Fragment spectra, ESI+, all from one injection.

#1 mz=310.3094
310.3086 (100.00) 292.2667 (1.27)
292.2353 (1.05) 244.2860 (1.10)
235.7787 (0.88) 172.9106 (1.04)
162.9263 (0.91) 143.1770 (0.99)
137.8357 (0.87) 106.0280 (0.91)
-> Ion formula C20H40NO+; adduct and structure open. This scan alone may not settle the call. RT 682 s.

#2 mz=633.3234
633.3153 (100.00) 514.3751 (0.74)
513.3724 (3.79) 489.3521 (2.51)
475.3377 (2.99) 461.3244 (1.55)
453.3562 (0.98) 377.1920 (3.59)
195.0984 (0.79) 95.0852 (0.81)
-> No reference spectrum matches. Formula: undetermined. Fragments with one fitting formula: 95.0852 C7H11+. RT 685 s.

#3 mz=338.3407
338.3406 (100.00)[precursor] 257.2661 (3.93)
256.2628 (45.65)[C16H34NO+]
-> [M+H]+ of C22H43NO; probably N-cyclohexylhexadecanamide, CCCCCCCCCCCCCCCC(=O)NC1CCCCC1 or a near isomer. RT 681 s.
Possible structures for C22H43NO [M+H]+ (probability): 0.75 N-cyclohexylhexadecanamide, CCCCCCCCCCCCCCCC(=O)NC1CCCCC1; 0.25 not listed

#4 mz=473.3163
417.2537 (16.87)[C25H38O3P+] 361.1912 (100.00)[C21H30O3P+]
305.1290 (13.33)[C17H22O3P+] 147.1166 (2.50)
137.1326 (2.09) 123.1160 (4.20)[C9H15+]
109.1009 (2.73) 95.0852 (2.67)
-> C29H46O3P+; most likely C29H45O3P as [M+H]+. No structure assigned. Likely class: Benzene and substituted derivatives. RT 676 s.
Possible structures for C29H45O3P [M+H]+ (probability): 0.25 CC(C)(C)c1ccc(OP(C)(=O)Oc2ccc(C(C)(C)C)cc2C(C)(C)C)c(C(C)(C)C)c1; 0.14 bis(2,4-ditert-butylphenyl) methyl phosphite, COP(Oc1ccc(C(C)(C)C)cc1C(C)(C)C)Oc1ccc(C(C)(C)C)cc1C(C)(C)C; 0.11 Cc1cc(C(C)(C)C)c(OP(O)Oc2ccc(C(C)(C)C)cc2C(C)(C)C)c(C(C)(C)C)c1; 0.50 not listed

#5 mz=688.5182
177.1114 (18.58)[C8H17O4+] 133.0854 (79.15)[C6H13O3+]
117.0905 (9.56)[C6H13O2+] 107.0697 (10.13)[C4H11O3+]
89.0592 (100.00)[C4H9O2+] 87.0436 (10.19)[C4H7O2+]
85.1007 (15.64)[C6H13+] 73.0642 (6.73)[C4H9O+]
71.0851 (18.05)[C5H11+] 57.0701 (8.17)[C4H9+]
-> Tentatively CCCCCCCCCCCCOCCOCCOCCOCCOCCOCCOCCOCCOCCOCCOCCO or a related isomer (C34H70O12, [M+NH4]+). Likely class: Organooxygen compounds. RT 662 s.
Possible structures for C34H70O12 [M+NH4]+ (probability): 0.56 CCCCCCCCCCCCOCCOCCOCCOCCOCCOCCOCCOCCOCCOCCOCCO; 0.44 not listed

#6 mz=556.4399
177.1116 (19.70)[C8H17O4+] 133.0854 (86.08)[C6H13O3+]
130.0857 (4.64) 117.0905 (6.14)[C6H13O2+]
107.0699 (8.21)[C4H11O3+] 89.0592 (100.00)[C4H9O2+]
87.0435 (4.69)[C4H7O2+] 85.1006 (15.55)[C6H13+]
71.0851 (17.42)[C5H11+] 57.0701 (7.15)[C4H9+]
-> Tentatively Octaethylene glycol monododecyl ether, CCCCCCCCCCCCOCCOCCOCCOCCOCCOCCOCCOCCO or a related isomer (C28H58O9, [M+NH4]+). RT 673 s.
Possible structures for C28H58O9 [M+NH4]+ (probability): 0.56 Octaethylene glycol monododecyl ether, CCCCCCCCCCCCOCCOCCOCCOCCOCCOCCOCCOCCO; 0.44 not listed

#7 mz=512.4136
327.2001 (6.50)[C14H31O8+] 257.2458 (5.45)[C16H33O2+]
177.1114 (24.23)[C8H17O4+] 133.0853 (92.09)[C6H13O3+]
130.0858 (4.89) 107.0697 (10.57)[C4H11O3+]
89.0591 (100.00)[C4H9O2+] 85.1006 (17.43)[C6H13+]
71.0850 (18.33)[C5H11+] 57.0701 (7.56)[C4H9+]
-> Tentatively Dodecylheptaglycol, CCCCCCCCCCCCOCCOCCOCCOCCOCCOCCOCCO or a related isomer (C26H54O8, [M+NH4]+). Likely class: Organooxygen compounds. RT 656 s.
Possible structures for C26H54O8 [M+NH4]+ (probability): 0.69 Dodecylheptaglycol, CCCCCCCCCCCCOCCOCCOCCOCCOCCOCCOCCO; 0.31 not listed

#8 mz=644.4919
177.1115 (21.22)[C8H17O4+] 133.0853 (77.73)[C6H13O3+]
117.0904 (8.35)[C6H13O2+] 107.0697 (8.12)[C4H11O3+]
89.0591 (100.00)[C4H9O2+] 87.0435 (8.08)[C4H7O2+]
85.1006 (17.63)[C6H13+] 73.0643 (6.64)[C4H9O+]
71.0851 (17.30)[C5H11+] 57.0701 (7.39)[C4H9+]
-> Tentatively CCCCCCCCCCCCOCCOCCOCCOCCOCCOCCOCCOCCOCCOCCO or a related isomer (C32H66O11, [M+NH4]+). Likely class: Organooxygen compounds. RT 661 s.
Possible structures for C32H66O11 [M+NH4]+ (probability): 0.52 CCCCCCCCCCCCOCCOCCOCCOCCOCCOCCOCCOCCOCCOCCO; 0.48 not listed

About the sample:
Source given for the study: environmental samples
Instrument: LTQ Orbitrap Elite
Material: sea spray aerosol on filter
Study: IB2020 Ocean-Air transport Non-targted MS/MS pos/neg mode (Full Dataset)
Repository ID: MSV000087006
